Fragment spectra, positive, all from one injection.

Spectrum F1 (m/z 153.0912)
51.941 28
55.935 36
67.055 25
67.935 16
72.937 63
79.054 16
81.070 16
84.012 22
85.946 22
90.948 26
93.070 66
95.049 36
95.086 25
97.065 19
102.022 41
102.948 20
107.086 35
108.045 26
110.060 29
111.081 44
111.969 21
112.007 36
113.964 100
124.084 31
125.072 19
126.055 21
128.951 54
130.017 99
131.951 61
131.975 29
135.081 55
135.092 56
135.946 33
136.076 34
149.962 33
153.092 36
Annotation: Ion C9H13O2+, likely [M+H]+ of C9H12O2; structure open. Much of the strong signal is not assigned to this ion. Elutes at 95 s.

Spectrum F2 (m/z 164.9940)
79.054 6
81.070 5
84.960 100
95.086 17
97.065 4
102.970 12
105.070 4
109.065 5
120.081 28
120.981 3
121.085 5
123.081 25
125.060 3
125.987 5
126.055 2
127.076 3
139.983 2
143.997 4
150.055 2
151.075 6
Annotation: Formula: undetermined. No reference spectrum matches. Elutes at 100 s.

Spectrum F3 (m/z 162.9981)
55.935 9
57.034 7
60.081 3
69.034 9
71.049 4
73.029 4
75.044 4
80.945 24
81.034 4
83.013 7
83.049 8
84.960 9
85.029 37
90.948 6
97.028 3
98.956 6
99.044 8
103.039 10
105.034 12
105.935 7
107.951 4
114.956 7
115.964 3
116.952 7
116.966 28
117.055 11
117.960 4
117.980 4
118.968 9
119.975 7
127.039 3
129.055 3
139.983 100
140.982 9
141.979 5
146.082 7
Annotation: Reads as inorganic or metal-containing ion. This scan alone may not settle the call. Confidence 0.78. Elutes at 101 s.

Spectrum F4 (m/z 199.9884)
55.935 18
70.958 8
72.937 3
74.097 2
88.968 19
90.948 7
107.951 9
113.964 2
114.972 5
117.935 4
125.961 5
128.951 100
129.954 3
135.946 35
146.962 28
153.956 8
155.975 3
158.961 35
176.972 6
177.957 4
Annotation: Reads as inorganic or metal-containing ion. Confidence 0.80. Elutes at 96 s.

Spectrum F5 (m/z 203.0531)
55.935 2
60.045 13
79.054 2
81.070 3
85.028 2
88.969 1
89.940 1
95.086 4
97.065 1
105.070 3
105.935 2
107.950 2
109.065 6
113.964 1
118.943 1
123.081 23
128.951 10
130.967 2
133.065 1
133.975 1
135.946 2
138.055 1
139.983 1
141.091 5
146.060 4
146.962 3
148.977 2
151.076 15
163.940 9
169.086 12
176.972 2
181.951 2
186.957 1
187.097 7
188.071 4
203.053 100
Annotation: Best ion formula, uncertain: C6H12NaO6+. This ion alone may not settle the call. Elutes at 101 s.

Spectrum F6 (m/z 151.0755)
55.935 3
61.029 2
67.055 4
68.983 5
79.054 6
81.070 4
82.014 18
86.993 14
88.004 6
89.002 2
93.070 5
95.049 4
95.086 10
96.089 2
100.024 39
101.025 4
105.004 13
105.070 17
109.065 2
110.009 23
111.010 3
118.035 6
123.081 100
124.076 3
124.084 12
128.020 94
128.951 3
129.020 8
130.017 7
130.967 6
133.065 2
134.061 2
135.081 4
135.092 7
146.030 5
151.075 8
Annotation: The ion is C9H11O2+. Much of the strong signal is not assigned to this ion. Elutes at 97 s.

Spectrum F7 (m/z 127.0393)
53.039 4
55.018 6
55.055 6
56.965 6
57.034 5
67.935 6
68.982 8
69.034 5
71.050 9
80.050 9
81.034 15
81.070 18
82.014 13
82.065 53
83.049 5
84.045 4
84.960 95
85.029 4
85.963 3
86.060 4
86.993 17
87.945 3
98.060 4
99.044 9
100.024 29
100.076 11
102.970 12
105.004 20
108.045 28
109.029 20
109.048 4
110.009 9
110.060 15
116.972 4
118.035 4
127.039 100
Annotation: Best ion formula, uncertain: C6H7O3+. This scan alone may not settle the call. Much of the strong signal is not assigned to this ion. Elutes at 98 s.

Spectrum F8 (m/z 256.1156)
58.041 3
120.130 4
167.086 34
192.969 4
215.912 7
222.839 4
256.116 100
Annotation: Best ion formula, uncertain: C16H18NS+. This scan alone may not settle the call. Confidence 0.79. Elutes at 99 s.
Peak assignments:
- 167.086 C13H11+ loss of C3H7NS
- 256.116 C16H18NS+ precursor

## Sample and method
Sample origin: Homo sapiens
Mass spectrometer: Q Exactive
Study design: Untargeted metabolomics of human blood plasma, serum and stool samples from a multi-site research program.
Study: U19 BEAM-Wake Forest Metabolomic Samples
Tags: Serum, Plasma, Fecal
MassIVE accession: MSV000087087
